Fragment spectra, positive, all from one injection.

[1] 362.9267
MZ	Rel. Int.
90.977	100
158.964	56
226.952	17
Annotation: Reads as salt cluster ion (C5H5O10Na6+). (p = 0.94). RT = 715 s

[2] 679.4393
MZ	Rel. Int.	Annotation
679.440	100	precursor
221.081	24	C12H13O4+
239.092	19	C12H15O5+
195.102	14	C11H15O3+
193.086	10	C11H13O3+
257.102	10	C12H17O6+
619.418	7	C34H60NaO8+ (loss of C2H4O2)
175.076	6	C11H11O2+
567.316	5	C28H48NaO10+
507.292	4	C26H44NaO8+
211.096	4	C11H15O4+
313.164	3
165.091	2	C10H13O2+
395.169	2	C18H28NaO8+
563.355	2	C30H52NaO8+
147.081	1	C10H11O+
99.044	1	C5H7O2+
285.096	1	C13H17O7+
Annotation: Best ion formula, uncertain: C36H64NaO10+. (p = 0.54). RT = 716 s

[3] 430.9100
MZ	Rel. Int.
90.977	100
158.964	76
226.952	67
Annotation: Likely inorganic or metal-containing ion. (p = 0.80). RT = 717 s

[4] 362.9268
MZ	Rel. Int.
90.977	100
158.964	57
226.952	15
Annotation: Reads as salt cluster ion (C5H5O10Na6+). (p = 0.94). RT = 721 s

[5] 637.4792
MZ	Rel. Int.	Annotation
223.145	100	C12H19N2O2+
269.150	72	C13H21N2O4+
577.458	66	C34H61N2O5+ (loss of C2H4O2)
381.276	45	C21H37N2O4+
465.332	40	C26H45N2O5+
353.208	39	C18H29N2O5+
335.197	25	C18H27N2O4+
335.268	16	C20H35N2O2+
251.139	15	C13H19N2O3+
139.123	12	C8H15N2+
205.134	7	C12H17N2O+
423.285	7	C23H39N2O5+
241.153	7
311.161	6	C15H23N2O5+
493.400	6	C29H53N2O4+
252.123	5	C13H18NO4+
307.202	4	C17H27N2O3+
177.139	4	C11H17N2+
Annotation: C36H65N2O7+; most likely C36H64N2O7 as [M+H]+. No structure assigned. Another ion of the same compound would help confirm this. (p = 0.82). RT = 722 s

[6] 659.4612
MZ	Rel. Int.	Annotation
659.462	100	precursor
223.145	45	C12H19N2O2+
599.440	41	C34H60N2NaO5+ (loss of C2H4O2)
269.150	29	C13H21N2O4+
381.275	13
353.208	10
577.458	9
443.325	9	C25H44N2NaO3+
465.333	9
487.315	8	C26H44N2NaO5+
333.142	7	C15H22N2NaO5+
139.123	6	C8H15N2+
335.269	6	C20H35N2O2+
251.139	5	C13H19N2O3+
547.335	4	C28H48N2NaO7+
357.252	4	C20H34N2NaO2+
335.197	4
331.199	4	C17H28N2NaO3+
Annotation: C36H64N2NaO7+; most likely C36H64N2O7 as [M+Na]+. No structure assigned. (p = 0.87). RT = 722 s

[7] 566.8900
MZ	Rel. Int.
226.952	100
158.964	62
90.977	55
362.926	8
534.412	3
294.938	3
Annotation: Likely inorganic or metal-containing ion. (p = 0.80). RT = 724 s

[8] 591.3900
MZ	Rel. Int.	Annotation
591.388	100	precursor
479.262	15	C24H40NaO8+
193.050	11	C10H9O4+
367.137	5	C16H24NaO8+
211.060	5	C10H11O5+
151.039	4	C8H7O3+
121.065	3	C8H9O+
183.065	3	C9H11O4+
531.368	2
229.072	2
307.115	1	C14H20NaO6+
419.241	1	C22H36NaO6+
267.123	1	C14H19O5+
Annotation: C32H56NaO8+; most likely C32H56O8 as [M+Na]+. No structure assigned. This scan alone may not settle the call. (p = 0.76). RT = 726 s

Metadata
Organism or sample type: Pseudo-nitzschia delicatissima
Instrument: Q-Exactive
Material: culture dissolved organic matter
Extract: filtered (DOM)
Study: Pseudonitzschia Metabolomes
